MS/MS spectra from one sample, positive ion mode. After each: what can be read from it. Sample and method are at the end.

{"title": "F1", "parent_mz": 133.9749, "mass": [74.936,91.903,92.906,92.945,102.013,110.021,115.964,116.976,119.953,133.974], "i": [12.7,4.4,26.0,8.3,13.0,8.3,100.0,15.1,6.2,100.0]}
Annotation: Likely inorganic or metal-containing ion. RT = 798 s

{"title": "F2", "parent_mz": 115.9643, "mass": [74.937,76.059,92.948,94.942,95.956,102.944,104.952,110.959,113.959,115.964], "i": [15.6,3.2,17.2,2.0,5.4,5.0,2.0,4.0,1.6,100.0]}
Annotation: Likely inorganic or metal-containing ion. RT = 799 s

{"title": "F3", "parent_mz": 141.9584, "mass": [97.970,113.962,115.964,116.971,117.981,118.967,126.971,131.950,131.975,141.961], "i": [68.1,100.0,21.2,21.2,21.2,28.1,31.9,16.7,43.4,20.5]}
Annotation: Likely inorganic or metal-containing ion. RT = 801 s

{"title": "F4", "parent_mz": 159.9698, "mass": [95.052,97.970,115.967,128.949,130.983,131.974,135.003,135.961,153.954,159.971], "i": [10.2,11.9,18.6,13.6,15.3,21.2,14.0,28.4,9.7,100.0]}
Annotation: Ion formula probably C4H2NO4S+. A better scan would help confirm this. RT = 802 s

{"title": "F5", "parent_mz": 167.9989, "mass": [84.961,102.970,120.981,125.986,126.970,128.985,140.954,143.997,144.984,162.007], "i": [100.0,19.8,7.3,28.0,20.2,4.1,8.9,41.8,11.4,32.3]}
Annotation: Likely inorganic or metal-containing ion. RT = 803 s

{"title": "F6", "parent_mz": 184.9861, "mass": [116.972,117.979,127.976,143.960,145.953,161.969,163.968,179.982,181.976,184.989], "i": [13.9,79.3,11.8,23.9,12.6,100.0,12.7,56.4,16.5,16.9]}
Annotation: Likely inorganic or metal-containing ion. RT = 804 s

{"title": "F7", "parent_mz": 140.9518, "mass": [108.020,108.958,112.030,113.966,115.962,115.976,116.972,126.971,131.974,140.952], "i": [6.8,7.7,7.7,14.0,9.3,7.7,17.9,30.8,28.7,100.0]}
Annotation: Likely inorganic or metal-containing ion. A better scan would help confirm this. RT = 804 s

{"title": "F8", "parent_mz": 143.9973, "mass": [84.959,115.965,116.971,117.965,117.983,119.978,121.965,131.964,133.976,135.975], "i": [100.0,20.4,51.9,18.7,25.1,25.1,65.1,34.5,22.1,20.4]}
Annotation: Likely inorganic or metal-containing ion. A better scan would help confirm this. RT = 807 s

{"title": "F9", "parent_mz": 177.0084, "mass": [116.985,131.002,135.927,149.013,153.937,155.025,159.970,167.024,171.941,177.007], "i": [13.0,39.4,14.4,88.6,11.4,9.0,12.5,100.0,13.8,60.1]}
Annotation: Likely metal adduct ion. A better scan would help confirm this. RT = 810 s

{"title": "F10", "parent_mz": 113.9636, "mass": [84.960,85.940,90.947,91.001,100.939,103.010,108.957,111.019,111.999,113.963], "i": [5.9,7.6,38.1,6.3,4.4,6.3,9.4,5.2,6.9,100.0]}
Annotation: Probably not a sample metabolite as such: iron adduct ion, FeC2H4NO+. A better scan would help confirm this. RT = 812 s

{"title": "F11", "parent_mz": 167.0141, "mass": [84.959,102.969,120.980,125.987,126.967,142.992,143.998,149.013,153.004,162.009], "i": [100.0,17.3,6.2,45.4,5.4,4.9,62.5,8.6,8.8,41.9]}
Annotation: Probably not a sample metabolite as such: manganese adduct ion, MnC6H10NO+. RT = 813 s

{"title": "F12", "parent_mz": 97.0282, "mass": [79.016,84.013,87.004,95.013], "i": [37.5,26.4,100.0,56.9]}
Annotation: Ion formula probably C5H5O2+. A better scan would help confirm this. RT = 816 s

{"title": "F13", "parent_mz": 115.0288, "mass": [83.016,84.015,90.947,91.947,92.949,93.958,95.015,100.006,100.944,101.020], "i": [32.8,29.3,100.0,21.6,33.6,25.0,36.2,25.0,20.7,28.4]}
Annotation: Likely inorganic or metal-containing ion. A better scan would help confirm this. RT = 816 s

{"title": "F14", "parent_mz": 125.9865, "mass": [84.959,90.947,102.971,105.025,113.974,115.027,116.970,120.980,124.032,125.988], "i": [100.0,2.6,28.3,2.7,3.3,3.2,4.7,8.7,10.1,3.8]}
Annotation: Probably not a sample metabolite as such: calcium adduct ion, CaC3H4NO2+. RT = 818 s

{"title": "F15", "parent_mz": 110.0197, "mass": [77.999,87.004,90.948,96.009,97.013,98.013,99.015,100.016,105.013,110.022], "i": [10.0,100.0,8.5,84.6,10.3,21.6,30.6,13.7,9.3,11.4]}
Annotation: Probably not a sample metabolite as such: magnesium adduct ion, MgC2H7O2Na+. RT = 821 s

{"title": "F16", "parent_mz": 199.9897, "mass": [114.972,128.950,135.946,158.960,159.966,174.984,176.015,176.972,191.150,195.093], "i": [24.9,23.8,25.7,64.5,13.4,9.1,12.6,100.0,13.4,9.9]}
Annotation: Likely inorganic or metal-containing ion. A better scan would help confirm this. RT = 829 s

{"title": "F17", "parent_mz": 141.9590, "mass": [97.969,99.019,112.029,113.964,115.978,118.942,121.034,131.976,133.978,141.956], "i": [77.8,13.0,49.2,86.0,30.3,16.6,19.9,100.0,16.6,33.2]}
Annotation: Likely inorganic or metal-containing ion. RT = 832 s

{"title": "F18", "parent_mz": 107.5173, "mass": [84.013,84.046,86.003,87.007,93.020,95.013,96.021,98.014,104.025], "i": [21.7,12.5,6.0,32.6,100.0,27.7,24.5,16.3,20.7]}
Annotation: Unassigned. RT = 837 s

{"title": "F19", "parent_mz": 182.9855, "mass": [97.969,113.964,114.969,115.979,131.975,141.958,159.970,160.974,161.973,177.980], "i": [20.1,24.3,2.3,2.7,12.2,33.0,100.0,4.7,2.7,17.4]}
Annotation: Likely inorganic or metal-containing ion. RT = 841 s

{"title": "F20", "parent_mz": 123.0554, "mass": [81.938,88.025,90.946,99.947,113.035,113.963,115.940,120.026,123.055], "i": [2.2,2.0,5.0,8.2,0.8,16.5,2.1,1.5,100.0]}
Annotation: Ion formula probably C6H7N2O+. RT = 843 s

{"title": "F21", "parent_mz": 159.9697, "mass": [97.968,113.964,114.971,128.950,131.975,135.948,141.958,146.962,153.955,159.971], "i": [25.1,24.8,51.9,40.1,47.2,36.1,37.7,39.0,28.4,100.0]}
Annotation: Likely inorganic or metal-containing ion. RT = 844 s

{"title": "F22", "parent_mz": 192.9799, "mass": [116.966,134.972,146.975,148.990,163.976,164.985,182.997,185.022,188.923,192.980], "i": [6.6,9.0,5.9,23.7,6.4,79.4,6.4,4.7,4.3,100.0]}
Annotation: Likely inorganic or metal-containing ion. A better scan would help confirm this. RT = 844 s

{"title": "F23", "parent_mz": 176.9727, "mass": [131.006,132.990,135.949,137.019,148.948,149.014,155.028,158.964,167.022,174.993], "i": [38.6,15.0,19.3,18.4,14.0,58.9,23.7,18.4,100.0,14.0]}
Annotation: Ion formula probably CH7O6P2+. A better scan would help confirm this. Some main peaks are unassigned, so the spectrum may be mixed. RT = 845 s

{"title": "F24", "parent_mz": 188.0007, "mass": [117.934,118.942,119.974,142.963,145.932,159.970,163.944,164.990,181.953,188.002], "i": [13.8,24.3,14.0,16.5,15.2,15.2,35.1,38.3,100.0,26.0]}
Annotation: Likely inorganic or metal-containing ion. A better scan would help confirm this. RT = 846 s

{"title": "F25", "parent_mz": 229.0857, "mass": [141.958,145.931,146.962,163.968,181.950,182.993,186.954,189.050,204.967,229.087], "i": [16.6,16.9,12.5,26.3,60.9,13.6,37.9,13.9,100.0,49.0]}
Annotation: Ion formula probably C14H13O3+. Some main peaks are unassigned, so the spectrum may be mixed. RT = 853 s

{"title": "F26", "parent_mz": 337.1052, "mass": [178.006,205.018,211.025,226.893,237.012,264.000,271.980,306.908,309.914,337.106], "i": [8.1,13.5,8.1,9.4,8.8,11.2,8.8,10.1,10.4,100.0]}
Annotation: Ion formula probably C18H18NaO5+. A better scan would help confirm this. RT = 857 s

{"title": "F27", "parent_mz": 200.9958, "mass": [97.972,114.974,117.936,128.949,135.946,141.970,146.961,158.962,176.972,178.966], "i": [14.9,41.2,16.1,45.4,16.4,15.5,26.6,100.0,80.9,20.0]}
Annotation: Likely inorganic or metal-containing ion. A better scan would help confirm this. RT = 858 s

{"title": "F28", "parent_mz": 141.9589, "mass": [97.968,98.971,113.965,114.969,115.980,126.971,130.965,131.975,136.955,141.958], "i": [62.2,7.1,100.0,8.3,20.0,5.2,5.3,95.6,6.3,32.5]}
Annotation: Likely inorganic or metal-containing ion. RT = 873 s

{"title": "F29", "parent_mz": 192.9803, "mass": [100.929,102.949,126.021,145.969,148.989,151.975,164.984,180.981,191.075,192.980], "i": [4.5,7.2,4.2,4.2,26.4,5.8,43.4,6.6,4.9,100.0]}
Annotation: Ion formula probably C5H5O6S+. A better scan would help confirm this. RT = 876 s

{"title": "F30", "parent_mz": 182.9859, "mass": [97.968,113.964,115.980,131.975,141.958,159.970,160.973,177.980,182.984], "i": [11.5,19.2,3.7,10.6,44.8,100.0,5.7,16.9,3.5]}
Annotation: Likely inorganic or metal-containing ion. RT = 877 s

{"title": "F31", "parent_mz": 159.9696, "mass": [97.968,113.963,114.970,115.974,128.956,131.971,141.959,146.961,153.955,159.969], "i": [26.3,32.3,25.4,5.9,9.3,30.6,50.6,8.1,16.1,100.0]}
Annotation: Likely inorganic or metal-containing ion. RT = 878 s

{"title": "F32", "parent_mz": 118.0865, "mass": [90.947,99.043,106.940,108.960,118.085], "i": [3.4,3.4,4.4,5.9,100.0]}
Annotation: Ion formula C5H12NO2+; adduct and structure open. RT = 889 s

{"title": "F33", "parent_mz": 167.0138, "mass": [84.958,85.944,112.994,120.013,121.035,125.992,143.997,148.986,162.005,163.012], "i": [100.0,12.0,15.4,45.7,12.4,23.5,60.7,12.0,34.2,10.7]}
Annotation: Probably not a sample metabolite as such: calcium adduct ion, CaC5H7N2O2+. A better scan would help confirm this. RT = 891 s

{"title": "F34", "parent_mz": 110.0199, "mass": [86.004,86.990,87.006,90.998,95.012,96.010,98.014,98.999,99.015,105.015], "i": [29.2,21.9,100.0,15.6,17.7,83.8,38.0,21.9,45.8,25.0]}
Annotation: Probably not a sample metabolite as such: magnesium adduct ion, MgC2H7O2Na+. RT = 894 s

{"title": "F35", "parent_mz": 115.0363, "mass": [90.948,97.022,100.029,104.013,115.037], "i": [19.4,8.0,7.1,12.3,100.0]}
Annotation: Likely inorganic or metal-containing ion. A better scan would help confirm this. RT = 895 s

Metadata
Sample origin: Mus musculus
Instrument: maXis
Sample: material: liver; treatment: saline, no Streptococcus
Data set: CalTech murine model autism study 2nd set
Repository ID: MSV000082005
